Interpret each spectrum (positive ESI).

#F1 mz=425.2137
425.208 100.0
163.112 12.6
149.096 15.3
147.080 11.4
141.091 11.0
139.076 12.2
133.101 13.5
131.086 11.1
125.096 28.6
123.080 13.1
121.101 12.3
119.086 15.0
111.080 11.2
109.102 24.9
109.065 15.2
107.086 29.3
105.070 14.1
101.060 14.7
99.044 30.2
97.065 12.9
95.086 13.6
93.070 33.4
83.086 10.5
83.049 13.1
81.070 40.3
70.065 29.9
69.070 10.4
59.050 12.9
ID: Formula candidates: C17H33N2O10+ (score 0.27, explains 100%). Fragments with one fitting formula: 149.096 C10H13O+, 141.091 C8H13O2+, 139.076 C8H11O2+, 133.101 C10H13+, 131.086 C10H11+, 125.096 C8H13O+, 123.080 C8H11O+, 121.101 C9H13+, 119.086 C9H11+, 111.080 C7H11O+, 109.102 C8H13+, 109.065 C7H9O+, 107.086 C8H11+, 105.070 C8H9+, 101.060 C5H9O2+, 99.044 C5H7O2+, 97.065 C6H9O+, 95.086 C7H11+, 93.070 C7H9+, 83.086 C6H11+, 83.049 C5H7O+, 81.070 C6H9+, 70.065 C4H8N+, 69.070 C5H9+, 59.050 C3H7O+. Retention time: 281 s.

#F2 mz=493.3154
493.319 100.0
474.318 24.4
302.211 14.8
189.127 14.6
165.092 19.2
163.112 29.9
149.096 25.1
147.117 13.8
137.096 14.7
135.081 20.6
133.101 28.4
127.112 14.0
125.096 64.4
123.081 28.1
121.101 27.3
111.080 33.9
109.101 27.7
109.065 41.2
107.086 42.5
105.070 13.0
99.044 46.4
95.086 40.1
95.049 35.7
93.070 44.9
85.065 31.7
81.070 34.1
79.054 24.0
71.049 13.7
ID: Tentative composition C28H45O7+. This scan alone may not settle the call. Confidence 0.77. Retention time: 266 s.
Peak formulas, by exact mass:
71.049 = C4H7O+
79.054 = C6H7+
81.070 = C6H9+
85.065 = C5H9O+
93.070 = C7H9+
95.049 = C6H7O+
95.086 = C7H11+
99.044 = C5H7O2+
105.070 = C8H9+
107.086 = C8H11+
109.065 = C7H9O+
109.101 = C8H13+
111.080 = C7H11O+
121.101 = C9H13+
123.081 = C8H11O+
125.096 = C8H13O+
127.112 = C8H15O+
133.101 = C10H13+
135.081 = C9H11O+
137.096 = C9H13O+
147.117 = C11H15+
149.096 = C10H13O+
163.112 = C11H15O+
165.092 = C10H13O2+
189.127 = C13H17O+
493.319 = precursor

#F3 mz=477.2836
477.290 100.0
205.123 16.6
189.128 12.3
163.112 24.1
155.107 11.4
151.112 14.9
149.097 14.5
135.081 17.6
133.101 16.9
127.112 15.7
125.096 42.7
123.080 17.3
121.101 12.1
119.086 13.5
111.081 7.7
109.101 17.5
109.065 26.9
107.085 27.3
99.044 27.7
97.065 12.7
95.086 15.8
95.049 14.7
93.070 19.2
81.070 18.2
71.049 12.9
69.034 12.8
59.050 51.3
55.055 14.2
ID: Fragments with one fitting formula: 163.112 C11H15O+, 155.107 C9H15O2+, 151.112 C10H15O+, 149.097 C10H13O+, 135.081 C9H11O+, 133.101 C10H13+, 127.112 C8H15O+, 125.096 C8H13O+, 123.080 C8H11O+, 121.101 C9H13+, 119.086 C9H11+, 111.081 C7H11O+, 109.101 C8H13+, 109.065 C7H9O+, 107.085 C8H11+, 99.044 C5H7O2+, 97.065 C6H9O+, 95.086 C7H11+, 95.049 C6H7O+, 93.070 C7H9+, 81.070 C6H9+, 71.049 C4H7O+, 69.034 C4H5O+, 59.050 C3H7O+, 55.055 C4H7+. Retention time: 270 s.

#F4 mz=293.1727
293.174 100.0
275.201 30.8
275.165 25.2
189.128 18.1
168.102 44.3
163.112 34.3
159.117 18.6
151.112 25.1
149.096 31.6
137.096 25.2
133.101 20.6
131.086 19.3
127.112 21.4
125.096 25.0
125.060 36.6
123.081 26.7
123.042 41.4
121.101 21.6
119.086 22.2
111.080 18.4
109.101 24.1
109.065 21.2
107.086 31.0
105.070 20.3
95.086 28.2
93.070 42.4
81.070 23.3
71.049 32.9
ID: Tentative composition C15H26NaO4+. This scan alone may not settle the call. Confidence 0.79. Retention time: 275 s.
Peak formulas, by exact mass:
71.049 = C4H7O+
81.070 = C6H9+
93.070 = C7H9+
95.086 = C7H11+ (C8H15NaO4 lost)
105.070 = C8H9+ (C7H17NaO4 lost)
107.086 = C8H11+ (C7H15NaO4 lost)
109.065 = C7H9O+ (C8H17NaO3 lost)
109.101 = C8H13+ (C7H13NaO4 lost)
111.080 = C7H11O+ (C8H15NaO3 lost)
119.086 = C9H11+ (C6H15NaO4 lost)
121.101 = C9H13+ (C6H13NaO4 lost)
123.042 = C5H8NaO2+ (C10H18O2 lost)
123.081 = C8H11O+ (C7H15NaO3 lost)
125.060 = C7H9O2+ (C8H17NaO2 lost)
125.096 = C8H13O+ (C7H13NaO3 lost)
127.112 = C8H15O+ (C7H11NaO3 lost)
131.086 = C10H11+ (C5H15NaO4 lost)
133.101 = C10H13+ (C5H13NaO4 lost)
137.096 = C9H13O+ (C6H13NaO3 lost)
149.096 = C10H13O+ (C5H13NaO3 lost)
151.112 = C10H15O+ (C5H11NaO3 lost)
159.117 = C12H15+ (C3H11NaO4 lost)
163.112 = C11H15O+ (C4H11NaO3 lost)
189.128 = C13H17O+ (C2H9NaO3 lost)
293.174 = precursor

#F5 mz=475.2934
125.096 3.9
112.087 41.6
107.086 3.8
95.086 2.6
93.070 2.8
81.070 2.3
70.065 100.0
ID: Fragments with one fitting formula: 112.087 C5H10N3+, 70.065 C4H8N+. Retention time: 281 s.

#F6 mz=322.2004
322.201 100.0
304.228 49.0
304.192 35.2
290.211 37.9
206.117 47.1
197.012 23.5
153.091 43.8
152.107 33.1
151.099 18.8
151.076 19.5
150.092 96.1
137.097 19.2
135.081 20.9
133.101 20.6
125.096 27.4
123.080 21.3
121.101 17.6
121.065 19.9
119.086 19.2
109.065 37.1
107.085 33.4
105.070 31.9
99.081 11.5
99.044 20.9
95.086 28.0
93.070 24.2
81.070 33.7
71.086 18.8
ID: Tentative composition C18H28NO4+. Confidence 0.61. Retention time: 271 s.
Peak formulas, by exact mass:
71.086 = C5H11+
81.070 = C6H9+
93.070 = C7H9+
95.086 = C7H11+
99.044 = C5H7O2+
99.081 = C6H11O+
105.070 = C8H9+
107.085 = C8H11+
109.065 = C7H9O+
119.086 = C9H11+
121.065 = C8H9O+
121.101 = C9H13+
123.080 = C8H11O+ (C10H17NO3 lost)
125.096 = C8H13O+ (C10H15NO3 lost)
133.101 = C10H13+ (C8H15NO4 lost)
135.081 = C9H11O+ (C9H17NO3 lost)
137.097 = C9H13O+ (C9H15NO3 lost)
150.092 = C9H12NO+ (C9H16O3 lost)
151.076 = C9H11O2+ (C9H17NO2 lost)
151.099 = C9H13NO+•
152.107 = C9H14NO+ (C9H14O3 lost)
153.091 = C9H13O2+ (C9H15NO2 lost)
206.117 = C12H16NO2+ (C6H12O2 lost)
304.192 = C18H26NO3+ (H2O lost)
322.201 = precursor

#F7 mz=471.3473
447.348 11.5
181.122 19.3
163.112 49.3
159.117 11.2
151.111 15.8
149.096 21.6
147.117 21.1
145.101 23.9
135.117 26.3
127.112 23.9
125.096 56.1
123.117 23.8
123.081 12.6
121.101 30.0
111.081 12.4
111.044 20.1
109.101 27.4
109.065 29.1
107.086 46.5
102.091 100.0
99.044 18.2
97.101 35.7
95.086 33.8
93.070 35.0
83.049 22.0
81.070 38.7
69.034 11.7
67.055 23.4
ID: The ion is C30H47O4+. Confidence 0.93. Retention time: 266 s.
Peak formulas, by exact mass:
67.055 = C5H7+
69.034 = C4H5O+
81.070 = C6H9+
83.049 = C5H7O+
93.070 = C7H9+
95.086 = C7H11+
97.101 = C7H13+
99.044 = C5H7O2+
107.086 = C8H11+
109.065 = C7H9O+
109.101 = C8H13+
111.044 = C6H7O2+
111.081 = C7H11O+
121.101 = C9H13+
123.081 = C8H11O+
123.117 = C9H15+
125.096 = C8H13O+
127.112 = C8H15O+
135.117 = C10H15+
145.101 = C11H13+
147.117 = C11H15+
149.096 = C10H13O+
151.111 = C10H15O+
159.117 = C12H15+
163.112 = C11H15O+
181.122 = C11H17O2+

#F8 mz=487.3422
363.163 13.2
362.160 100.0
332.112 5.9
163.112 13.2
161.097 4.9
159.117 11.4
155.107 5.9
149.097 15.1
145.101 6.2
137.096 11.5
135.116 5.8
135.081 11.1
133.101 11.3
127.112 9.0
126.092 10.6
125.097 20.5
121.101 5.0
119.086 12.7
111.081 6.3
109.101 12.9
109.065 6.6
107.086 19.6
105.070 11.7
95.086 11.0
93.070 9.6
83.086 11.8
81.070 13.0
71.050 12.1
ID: The ion is C30H47O5+. Confidence 0.99. Retention time: 270 s.
Peak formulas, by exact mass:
71.050 = C4H7O+
81.070 = C6H9+
83.086 = C6H11+
93.070 = C7H9+
95.086 = C7H11+
105.070 = C8H9+
107.086 = C8H11+
109.065 = C7H9O+
109.101 = C8H13+
111.081 = C7H11O+
119.086 = C9H11+
121.101 = C9H13+
125.097 = C8H13O+
127.112 = C8H15O+
133.101 = C10H13+
135.081 = C9H11O+
135.116 = C10H15+
137.096 = C9H13O+
145.101 = C11H13+
149.097 = C10H13O+
155.107 = C9H15O2+
159.117 = C12H15+
161.097 = C11H13O+
163.112 = C11H15O+

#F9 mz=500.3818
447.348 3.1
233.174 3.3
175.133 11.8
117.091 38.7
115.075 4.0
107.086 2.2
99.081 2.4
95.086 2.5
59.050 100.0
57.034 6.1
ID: [M+NH4]+ of C24H50O9, probably PPG (8), CC(O)COC(C)COC(C)COC(C)COC(C)COC(C)COC(C)COC(C)CO. Likely class: Organooxygen compounds. Confidence 0.72. Retention time: 273 s.
Peak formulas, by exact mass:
57.034 = C3H5O+
59.050 = C3H7O+
117.091 = C6H13O2+
175.133 = C9H19O3+
Possible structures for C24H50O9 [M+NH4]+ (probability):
72% PPG (8), CC(O)COC(C)COC(C)COC(C)COC(C)COC(C)COC(C)COC(C)CO
6% CC(O)COC(C)COC(C)COC(C)COCC(C)OCC(C)OCC(C)OCC(C)O
22% something else

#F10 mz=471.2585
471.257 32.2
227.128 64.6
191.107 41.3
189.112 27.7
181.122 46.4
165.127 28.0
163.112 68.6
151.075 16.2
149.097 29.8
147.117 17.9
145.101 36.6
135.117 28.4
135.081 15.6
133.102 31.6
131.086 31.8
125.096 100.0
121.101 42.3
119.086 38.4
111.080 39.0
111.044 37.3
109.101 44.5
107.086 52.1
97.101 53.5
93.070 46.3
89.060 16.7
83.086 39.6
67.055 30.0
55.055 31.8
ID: Tentative composition C24H39O9+. Confidence 0.88. Retention time: 280 s.
Peak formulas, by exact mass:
55.055 = C4H7+
67.055 = C5H7+
83.086 = C6H11+
89.060 = C4H9O2+
93.070 = C7H9+
97.101 = C7H13+
107.086 = C8H11+
109.101 = C8H13+
111.044 = C6H7O2+
111.080 = C7H11O+
119.086 = C9H11+
121.101 = C9H13+
125.096 = C8H13O+
131.086 = C10H11+
133.102 = C10H13+
135.081 = C9H11O+
135.117 = C10H15+
145.101 = C11H13+
147.117 = C11H15+
149.097 = C10H13O+
151.075 = C9H11O2+
163.112 = C11H15O+
165.127 = C11H17O+
181.122 = C11H17O2+
189.112 = C9H17O4+
191.107 = C12H15O2+
227.128 = C12H19O4+
471.257 = precursor

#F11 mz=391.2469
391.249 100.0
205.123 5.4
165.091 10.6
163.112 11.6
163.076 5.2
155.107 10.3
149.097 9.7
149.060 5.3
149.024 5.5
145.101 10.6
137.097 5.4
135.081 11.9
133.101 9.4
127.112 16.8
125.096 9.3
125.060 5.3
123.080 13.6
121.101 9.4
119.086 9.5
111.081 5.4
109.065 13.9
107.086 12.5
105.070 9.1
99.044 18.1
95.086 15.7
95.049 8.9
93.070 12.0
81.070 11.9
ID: Fragments with one fitting formula: 163.112 C11H15O+, 155.107 C9H15O2+, 145.101 C11H13+, 137.097 C9H13O+, 135.081 C9H11O+, 133.101 C10H13+, 127.112 C8H15O+, 125.096 C8H13O+, 125.060 C7H9O2+, 123.080 C8H11O+, 121.101 C9H13+, 119.086 C9H11+, 111.081 C7H11O+, 109.065 C7H9O+, 107.086 C8H11+, 105.070 C8H9+, 99.044 C5H7O2+, 95.086 C7H11+, 95.049 C6H7O+, 93.070 C7H9+, 81.070 C6H9+. Retention time: 267 s.

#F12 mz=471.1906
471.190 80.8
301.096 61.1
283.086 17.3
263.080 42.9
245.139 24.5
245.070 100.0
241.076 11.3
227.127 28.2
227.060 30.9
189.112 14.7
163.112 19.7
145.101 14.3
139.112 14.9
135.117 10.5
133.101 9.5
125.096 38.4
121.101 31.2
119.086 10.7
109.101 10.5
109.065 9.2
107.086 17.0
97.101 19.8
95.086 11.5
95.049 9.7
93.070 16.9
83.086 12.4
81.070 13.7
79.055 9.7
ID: Formula candidates: C19H37O9P2+ (score 0.24, explains 100%). Fragments with one fitting formula: 163.112 C11H15O+, 145.101 C11H13+, 139.112 C9H15O+, 135.117 C10H15+, 133.101 C10H13+, 125.096 C8H13O+, 121.101 C9H13+, 119.086 C9H11+, 109.101 C8H13+, 109.065 C7H9O+, 107.086 C8H11+, 97.101 C7H13+, 95.086 C7H11+, 95.049 C6H7O+, 93.070 C7H9+, 83.086 C6H11+, 81.070 C6H9+, 79.055 C6H7+. Retention time: 277 s.

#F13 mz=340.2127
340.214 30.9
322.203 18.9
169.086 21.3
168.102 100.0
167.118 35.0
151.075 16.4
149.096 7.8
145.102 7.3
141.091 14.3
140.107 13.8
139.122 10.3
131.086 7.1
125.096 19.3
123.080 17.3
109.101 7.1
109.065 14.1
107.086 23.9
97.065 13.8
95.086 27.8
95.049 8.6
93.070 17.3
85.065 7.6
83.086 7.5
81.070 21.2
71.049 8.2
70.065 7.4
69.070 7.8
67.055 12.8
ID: Tentative composition C18H30NO5+. Confidence 0.57. Retention time: 269 s.
Peak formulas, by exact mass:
67.055 = C5H7+
69.070 = C5H9+
70.065 = C4H8N+
71.049 = C4H7O+
81.070 = C6H9+
83.086 = C6H11+
85.065 = C5H9O+
93.070 = C7H9+
95.049 = C6H7O+
95.086 = C7H11+
97.065 = C6H9O+
107.086 = C8H11+
109.065 = C7H9O+
109.101 = C8H13+
123.080 = C8H11O+
125.096 = C8H13O+
131.086 = C10H11+
140.107 = C8H14NO+
141.091 = C8H13O2+ (C10H17NO3 lost)
145.102 = C11H13+ (C7H17NO5 lost)
149.096 = C10H13O+ (C8H17NO4 lost)
151.075 = C9H11O2+ (C9H19NO3 lost)
168.102 = C9H14NO2+ (C9H16O3 lost)
169.086 = C9H13O3+ (C9H17NO2 lost)
322.203 = C18H28NO4+ (H2O lost)
340.214 = precursor

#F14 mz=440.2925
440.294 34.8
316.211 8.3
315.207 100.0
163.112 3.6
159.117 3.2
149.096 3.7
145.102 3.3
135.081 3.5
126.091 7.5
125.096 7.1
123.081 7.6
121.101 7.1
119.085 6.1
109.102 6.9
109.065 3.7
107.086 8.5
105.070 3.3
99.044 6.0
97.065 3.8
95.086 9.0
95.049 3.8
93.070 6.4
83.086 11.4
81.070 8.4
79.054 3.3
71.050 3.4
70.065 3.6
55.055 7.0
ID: Fragments with one fitting formula: 126.091 C7H12NO+, 125.096 C8H13O+, 123.081 C8H11O+, 121.101 C9H13+, 119.085 C9H11+, 109.102 C8H13+, 107.086 C8H11+, 99.044 C5H7O2+, 95.086 C7H11+, 93.070 C7H9+, 83.086 C6H11+, 81.070 C6H9+, 55.055 C4H7+. Retention time: 268 s.

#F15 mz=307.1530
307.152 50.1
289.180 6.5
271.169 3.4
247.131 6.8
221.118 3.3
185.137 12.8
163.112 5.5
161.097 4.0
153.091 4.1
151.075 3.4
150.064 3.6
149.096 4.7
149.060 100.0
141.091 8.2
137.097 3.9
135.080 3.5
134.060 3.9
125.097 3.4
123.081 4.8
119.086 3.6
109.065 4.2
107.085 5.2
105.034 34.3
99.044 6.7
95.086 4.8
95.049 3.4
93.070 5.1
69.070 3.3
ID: Tentative composition C15H24NaO5+. Another ion of the same compound would help confirm this. Confidence 0.86. Retention time: 270 s.
Peak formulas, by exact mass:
93.070 = C7H9+
95.086 = C7H11+
99.044 = C5H7O2+
105.034 = C7H5O+
107.085 = C8H11+
109.065 = C7H9O+ (C8H15NaO4 lost)
123.081 = C8H11O+ (C7H13NaO4 lost)
141.091 = C8H13O2+ (C7H11NaO3 lost)
149.060 = C9H9O2+ (C6H15NaO3 lost)
149.096 = C10H13O+ (C5H11NaO4 lost)
153.091 = C9H13O2+ (C6H11NaO3 lost)
163.112 = C11H15O+ (C4H9NaO4 lost)
247.131 = C13H20NaO3+ (C2H4O2 lost)
307.152 = precursor

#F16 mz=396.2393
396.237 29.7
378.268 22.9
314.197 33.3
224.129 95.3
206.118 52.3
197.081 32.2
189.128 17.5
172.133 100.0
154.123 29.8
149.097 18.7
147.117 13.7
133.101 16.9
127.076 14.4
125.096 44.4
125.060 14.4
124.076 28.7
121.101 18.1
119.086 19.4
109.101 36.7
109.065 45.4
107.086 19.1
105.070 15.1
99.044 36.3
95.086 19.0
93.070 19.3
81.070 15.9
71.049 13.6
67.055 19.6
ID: Formula candidates: C21H34NO6+ (score 0.36, explains 96%). Fragments with one fitting formula: 172.133 C9H18NO2+, 154.123 C9H16NO+, 149.097 C10H13O+, 147.117 C11H15+, 133.101 C10H13+, 127.076 C7H11O2+, 125.096 C8H13O+, 125.060 C7H9O2+, 124.076 C7H10NO+, 121.101 C9H13+, 119.086 C9H11+, 109.101 C8H13+, 109.065 C7H9O+, 107.086 C8H11+, 105.070 C8H9+, 99.044 C5H7O2+, 95.086 C7H11+, 93.070 C7H9+, 81.070 C6H9+, 71.049 C4H7O+, 67.055 C5H7+. Retention time: 280 s.

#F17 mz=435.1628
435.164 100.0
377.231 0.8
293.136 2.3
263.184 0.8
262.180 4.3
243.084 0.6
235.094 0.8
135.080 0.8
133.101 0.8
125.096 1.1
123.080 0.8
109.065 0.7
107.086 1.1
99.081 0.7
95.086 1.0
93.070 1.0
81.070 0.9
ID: Tentative composition C20H28NaO9+. This scan alone may not settle the call. Confidence 0.72. Retention time: 270 s.
Peak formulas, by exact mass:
81.070 = C6H9+
93.070 = C7H9+
95.086 = C7H11+
99.081 = C6H11O+
107.086 = C8H11+
109.065 = C7H9O+
123.080 = C8H11O+
125.096 = C8H13O+
133.101 = C10H13+
135.080 = C9H11O+
235.094 = C11H16NaO4+
243.084 = C9H16NaO6+ (C11H12O3 lost)
293.136 = C14H22NaO5+ (C6H6O4 lost)
435.164 = precursor

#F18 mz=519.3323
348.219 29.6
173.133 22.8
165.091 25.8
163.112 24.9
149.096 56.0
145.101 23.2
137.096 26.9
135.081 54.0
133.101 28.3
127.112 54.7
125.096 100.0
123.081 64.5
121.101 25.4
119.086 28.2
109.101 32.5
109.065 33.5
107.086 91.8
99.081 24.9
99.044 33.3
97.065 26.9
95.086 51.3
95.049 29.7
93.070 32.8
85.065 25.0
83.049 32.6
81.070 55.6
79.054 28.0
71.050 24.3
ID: Tentative composition C30H47O7+. This scan alone may not settle the call. Confidence 0.73. Retention time: 261 s.
Peak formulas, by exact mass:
71.050 = C4H7O+
79.054 = C6H7+
81.070 = C6H9+
83.049 = C5H7O+
85.065 = C5H9O+
93.070 = C7H9+
95.049 = C6H7O+
95.086 = C7H11+
97.065 = C6H9O+
99.044 = C5H7O2+
99.081 = C6H11O+
107.086 = C8H11+
109.065 = C7H9O+
109.101 = C8H13+
119.086 = C9H11+
121.101 = C9H13+
123.081 = C8H11O+
125.096 = C8H13O+
127.112 = C8H15O+
133.101 = C10H13+
135.081 = C9H11O+
137.096 = C9H13O+
145.101 = C11H13+
149.096 = C10H13O+
163.112 = C11H15O+
165.091 = C10H13O2+
173.133 = C13H17+

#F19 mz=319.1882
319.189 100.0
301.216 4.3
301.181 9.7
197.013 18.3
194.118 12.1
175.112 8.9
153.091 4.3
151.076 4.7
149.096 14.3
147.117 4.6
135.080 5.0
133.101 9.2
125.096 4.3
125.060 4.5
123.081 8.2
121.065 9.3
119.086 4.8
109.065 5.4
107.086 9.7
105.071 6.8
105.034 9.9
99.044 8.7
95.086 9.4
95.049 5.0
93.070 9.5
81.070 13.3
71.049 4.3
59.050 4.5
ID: Fragments with one fitting formula: 151.076 C9H11O2+, 149.096 C10H13O+, 147.117 C11H15+, 135.080 C9H11O+, 133.101 C10H13+, 125.096 C8H13O+, 125.060 C7H9O2+, 123.081 C8H11O+, 121.065 C8H9O+, 119.086 C9H11+, 109.065 C7H9O+, 107.086 C8H11+, 105.071 C8H9+, 99.044 C5H7O2+, 95.086 C7H11+, 95.049 C6H7O+, 93.070 C7H9+, 81.070 C6H9+, 71.049 C4H7O+, 59.050 C3H7O+. Retention time: 258 s.

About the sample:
Organism: Homo sapiens
Instrument: Q Exactive
Preparation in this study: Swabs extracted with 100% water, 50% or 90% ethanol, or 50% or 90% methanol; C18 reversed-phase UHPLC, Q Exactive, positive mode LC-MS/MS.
Method: C18 RP-UHPLC Q Exactive positive
Extract: 100% water
Swab type: S3
Material: feces
Project: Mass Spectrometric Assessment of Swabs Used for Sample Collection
